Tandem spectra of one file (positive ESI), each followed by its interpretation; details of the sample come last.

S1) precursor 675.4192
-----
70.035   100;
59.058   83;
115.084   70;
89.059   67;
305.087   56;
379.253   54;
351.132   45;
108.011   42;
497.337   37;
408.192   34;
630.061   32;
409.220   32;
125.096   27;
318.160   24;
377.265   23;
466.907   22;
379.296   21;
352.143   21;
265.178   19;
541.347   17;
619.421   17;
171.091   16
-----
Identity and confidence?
Tentative composition C40H60NaO7+. A better scan would help confirm this. tR 194 s.

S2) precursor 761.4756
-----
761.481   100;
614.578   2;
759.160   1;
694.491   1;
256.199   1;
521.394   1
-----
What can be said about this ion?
Ion formula C41H70NaO11+; adduct and structure open. This ion alone may not settle the call. tR 185 s.

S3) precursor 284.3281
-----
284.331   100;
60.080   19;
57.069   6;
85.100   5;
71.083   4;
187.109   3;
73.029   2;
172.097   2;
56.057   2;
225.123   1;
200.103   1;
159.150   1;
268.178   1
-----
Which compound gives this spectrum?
Ion formula C19H42N+; adduct and structure open. A better scan would help confirm this. tR 178 s.
Peak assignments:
- m/z 57.069 C4H9+
- m/z 85.100 C6H13+ loss of C13H29N
- m/z 284.331 precursor

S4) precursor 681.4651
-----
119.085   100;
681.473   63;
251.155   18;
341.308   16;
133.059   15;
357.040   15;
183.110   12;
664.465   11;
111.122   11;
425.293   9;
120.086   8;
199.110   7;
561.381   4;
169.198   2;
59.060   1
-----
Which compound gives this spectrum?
Tentative composition C35H70O10P+. tR 200 s.
Peak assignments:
- m/z 119.085 C9H11+
- m/z 681.473 precursor

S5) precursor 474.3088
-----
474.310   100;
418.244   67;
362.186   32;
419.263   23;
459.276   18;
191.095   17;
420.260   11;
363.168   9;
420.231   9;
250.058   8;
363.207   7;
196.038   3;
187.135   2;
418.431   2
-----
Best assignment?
Tentative composition C28H45NO3P+. A better scan would help confirm this. tR 178 s.

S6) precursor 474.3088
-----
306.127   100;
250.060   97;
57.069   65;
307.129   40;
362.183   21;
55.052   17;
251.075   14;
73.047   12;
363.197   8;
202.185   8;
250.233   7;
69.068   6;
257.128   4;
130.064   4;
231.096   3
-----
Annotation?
Likely formula C28H44NO3P ([M+H]+, ion C28H45NO3P+). Class: Benzene and substituted derivatives. tR 178 s.
Peak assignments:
- m/z 57.069 C4H9+
- m/z 69.068 C5H9+
- m/z 250.060 C12H13NO3P+
- m/z 257.128 C13H22O3P+
- m/z 306.127 C16H21NO3P+ loss of C12H24
Ranked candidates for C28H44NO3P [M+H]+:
- CC(C)(C)c1ccc(OP(N)(=O)Oc2ccc(C(C)(C)C)cc2C(C)(C)C)c(C(C)(C)C)c1 (in silico) 18%
- not listed 82%

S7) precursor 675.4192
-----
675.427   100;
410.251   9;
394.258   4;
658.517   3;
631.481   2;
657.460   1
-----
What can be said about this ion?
Tentative composition C40H60NaO7+. A better scan would help confirm this. tR 193 s.

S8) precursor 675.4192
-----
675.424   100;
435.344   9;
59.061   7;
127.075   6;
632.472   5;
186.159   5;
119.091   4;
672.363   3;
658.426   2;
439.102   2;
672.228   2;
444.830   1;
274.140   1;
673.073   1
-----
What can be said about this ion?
Tentative composition C40H60NaO7+. A better scan would help confirm this. tR 196 s.

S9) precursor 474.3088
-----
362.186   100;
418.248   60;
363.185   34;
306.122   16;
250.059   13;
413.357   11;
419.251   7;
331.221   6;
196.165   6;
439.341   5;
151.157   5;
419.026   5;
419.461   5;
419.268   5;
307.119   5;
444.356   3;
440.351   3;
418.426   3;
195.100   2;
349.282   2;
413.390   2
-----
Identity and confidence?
Likely formula C28H44NO3P ([M+H]+, ion C28H45NO3P+). A better scan would help confirm this. tR 178 s.
Peak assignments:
- m/z 250.059 C12H13NO3P+
- m/z 306.122 C16H21NO3P+ loss of C12H24
- m/z 362.186 C20H29NO3P+ loss of C8H16
- m/z 418.248 C24H37NO3P+ loss of C4H8
- m/z 419.268 C25H40O3P+ loss of C3H5N
Ranked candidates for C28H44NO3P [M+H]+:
- CC(C)(C)c1ccc(OP(N)(=O)Oc2ccc(C(C)(C)C)cc2C(C)(C)C)c(C(C)(C)C)c1 (in silico) 13%
- not listed 87%

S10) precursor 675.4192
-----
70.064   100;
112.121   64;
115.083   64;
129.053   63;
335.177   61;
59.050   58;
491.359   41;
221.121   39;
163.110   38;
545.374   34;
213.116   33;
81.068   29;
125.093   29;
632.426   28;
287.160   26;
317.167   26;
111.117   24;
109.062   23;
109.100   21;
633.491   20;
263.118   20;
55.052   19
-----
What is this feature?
Small ions: 111.117 C8H15+, 70.064 C4H8N+, 59.050 C3H7O+. Often a marker: 70.064 (proline immonium); isomers are possible. tR 196 s.

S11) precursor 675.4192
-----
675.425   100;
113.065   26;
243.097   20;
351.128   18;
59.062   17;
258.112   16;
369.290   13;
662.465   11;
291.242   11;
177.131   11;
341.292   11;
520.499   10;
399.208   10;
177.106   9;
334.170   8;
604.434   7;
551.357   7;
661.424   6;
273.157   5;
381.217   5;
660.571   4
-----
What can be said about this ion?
Tentative composition C40H60NaO7+. A better scan would help confirm this. tR 196 s.

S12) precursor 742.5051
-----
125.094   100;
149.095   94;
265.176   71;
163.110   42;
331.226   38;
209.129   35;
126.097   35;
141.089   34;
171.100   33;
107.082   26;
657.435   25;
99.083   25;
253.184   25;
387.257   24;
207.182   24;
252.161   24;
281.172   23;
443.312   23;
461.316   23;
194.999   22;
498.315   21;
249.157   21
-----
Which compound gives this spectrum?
Tentative composition C40H72NO11+. tR 193 s.
Peak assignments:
- m/z 141.089 C8H13O2+
- m/z 149.095 C10H13O+
- m/z 163.110 C11H15O+
- m/z 171.100 C9H15O3+
- m/z 252.161 C14H22NO3+
- m/z 281.172 C16H25O4+
- m/z 331.226 C21H31O3+
- m/z 657.435 C39H61O8+ loss of CH11NO3

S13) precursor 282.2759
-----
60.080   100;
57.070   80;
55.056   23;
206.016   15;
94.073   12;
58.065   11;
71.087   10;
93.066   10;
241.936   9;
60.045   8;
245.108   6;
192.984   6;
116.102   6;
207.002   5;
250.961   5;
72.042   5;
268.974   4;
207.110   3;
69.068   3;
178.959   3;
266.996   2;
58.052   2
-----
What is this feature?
Tentatively the lipid FA 18:1 amide (C18H35NO, [M+H]+). A better scan would help confirm this. tR 180 s.
Peak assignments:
- m/z 55.056 C4H7+
- m/z 57.070 C4H9+
- m/z 58.065 C3H8N+
- m/z 60.045 C2H6NO+
- m/z 60.080 C3H10N+
- m/z 71.087 C5H11+

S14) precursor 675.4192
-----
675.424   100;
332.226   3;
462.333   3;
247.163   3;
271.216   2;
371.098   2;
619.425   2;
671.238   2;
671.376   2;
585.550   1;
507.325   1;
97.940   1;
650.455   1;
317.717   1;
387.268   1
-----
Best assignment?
Tentative composition C40H60NaO7+. A better scan would help confirm this. tR 194 s.

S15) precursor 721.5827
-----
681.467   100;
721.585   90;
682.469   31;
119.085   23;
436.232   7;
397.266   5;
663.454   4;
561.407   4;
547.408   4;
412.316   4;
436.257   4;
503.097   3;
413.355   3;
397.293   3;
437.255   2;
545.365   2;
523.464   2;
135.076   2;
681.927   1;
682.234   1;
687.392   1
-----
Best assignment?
Tentative composition C51H77O2+. A better scan would help confirm this. tR 198 s.

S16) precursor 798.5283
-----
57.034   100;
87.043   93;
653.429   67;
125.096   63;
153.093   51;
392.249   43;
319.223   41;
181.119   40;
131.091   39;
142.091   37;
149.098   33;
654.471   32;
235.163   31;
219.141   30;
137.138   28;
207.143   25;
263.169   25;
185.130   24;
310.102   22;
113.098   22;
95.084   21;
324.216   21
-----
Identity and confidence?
Tentative composition C43H76NO12+. A better scan would help confirm this. tR 195 s.
Peak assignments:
- m/z 57.034 C3H5O+
- m/z 87.043 C4H7O2+
- m/z 95.084 C7H11+
- m/z 125.096 C8H13O+
- m/z 185.130 C14H17+
- m/z 319.223 C20H31O3+
- m/z 324.216 C18H30NO4+
- m/z 653.429 C36H61O10+ loss of C7H15NO2

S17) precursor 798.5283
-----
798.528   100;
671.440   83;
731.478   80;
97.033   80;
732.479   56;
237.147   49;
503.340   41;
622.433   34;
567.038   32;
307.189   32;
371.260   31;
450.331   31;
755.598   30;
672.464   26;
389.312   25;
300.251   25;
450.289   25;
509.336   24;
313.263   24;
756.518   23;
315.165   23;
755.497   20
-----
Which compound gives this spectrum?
Tentative composition C43H76NO12+. A better scan would help confirm this. tR 195 s.
Peak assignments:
- m/z 237.147 C14H21O3+
- m/z 300.251 C17H34NO3+
- m/z 307.189 C18H27O4+
- m/z 315.165 C12H27O9+
- m/z 622.433 C35H60NO8+ loss of C8H16O4
- m/z 671.440 C36H63O11+ loss of C7H13NO
- m/z 672.464 C36H66NO10+ loss of C7H10O2
- m/z 755.497 C41H71O12+ loss of C2H5N
- m/z 756.518 C41H74NO11+ loss of C2H2O
- m/z 798.528 precursor

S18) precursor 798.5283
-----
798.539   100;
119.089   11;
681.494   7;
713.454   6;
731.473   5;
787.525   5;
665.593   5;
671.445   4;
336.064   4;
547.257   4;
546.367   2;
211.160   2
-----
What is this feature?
Tentative composition C43H76NO12+. A better scan would help confirm this. tR 195 s.
Peak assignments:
- m/z 546.367 C28H52NO9+
- m/z 671.445 C40H63O8+ loss of C3H13NO4
- m/z 681.494 C39H69O9+ loss of C4H7NO3
- m/z 713.454 C42H65O9+ loss of CH11NO3
- m/z 731.473 C42H67O10+ loss of CH9NO2
- m/z 798.539 precursor

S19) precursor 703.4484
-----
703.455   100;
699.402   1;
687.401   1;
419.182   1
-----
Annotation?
Tentative composition C42H64NaO7+. A better scan would help confirm this. tR 199 s.

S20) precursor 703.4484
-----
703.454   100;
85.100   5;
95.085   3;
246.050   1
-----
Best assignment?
Likely formula C42H64O7 ([M+Na]+, ion C42H64NaO7+). A better scan would help confirm this. tR 200 s.
Peak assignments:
- m/z 85.100 C6H13+
- m/z 95.085 C7H11+
- m/z 703.454 precursor
Ranked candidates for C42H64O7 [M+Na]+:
- CCCCCCCCCCCCCCCCCC(=O)OCC(O)C1OC(c2ccc(C)c(C)c2)OC2COC(c3ccc(C)c(C)c3)OC21 35%
- not listed 65%

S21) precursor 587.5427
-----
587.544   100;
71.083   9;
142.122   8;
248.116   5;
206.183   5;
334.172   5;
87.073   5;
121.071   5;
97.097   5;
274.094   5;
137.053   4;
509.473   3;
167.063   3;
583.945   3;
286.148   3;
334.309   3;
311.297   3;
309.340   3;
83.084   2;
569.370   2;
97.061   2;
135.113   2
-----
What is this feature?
Tentative composition C36H72N2NaO2+. This ion alone may not settle the call. tR 175 s.

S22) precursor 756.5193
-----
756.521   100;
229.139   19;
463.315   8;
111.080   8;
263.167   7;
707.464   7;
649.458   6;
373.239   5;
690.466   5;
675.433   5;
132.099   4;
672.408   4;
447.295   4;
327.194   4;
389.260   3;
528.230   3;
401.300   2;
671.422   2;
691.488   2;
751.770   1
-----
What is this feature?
Tentative composition C41H75NO9P+. A better scan would help confirm this. tR 187 s.
Peak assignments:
- m/z 111.080 C7H11O+
- m/z 401.300 C26H41O3+
- m/z 463.315 C24H48O6P+
- m/z 649.458 C38H66O6P+ loss of C3H9NO3
- m/z 671.422 C36H64O9P+ loss of C5H11N
- m/z 675.433 C39H64O7P+ loss of C2H11NO2
- m/z 690.466 C36H69NO9P+ loss of C5H6
- m/z 691.488 C37H72O9P+ loss of C4H3N
- m/z 707.464 C40H68O8P+ loss of CH7NO
- m/z 756.521 precursor

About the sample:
Organism or sample type: Antarctic bacteria
Mass spectrometer: Agilent QTOF
Medium: R2YE
Treatment: untreated control
Project: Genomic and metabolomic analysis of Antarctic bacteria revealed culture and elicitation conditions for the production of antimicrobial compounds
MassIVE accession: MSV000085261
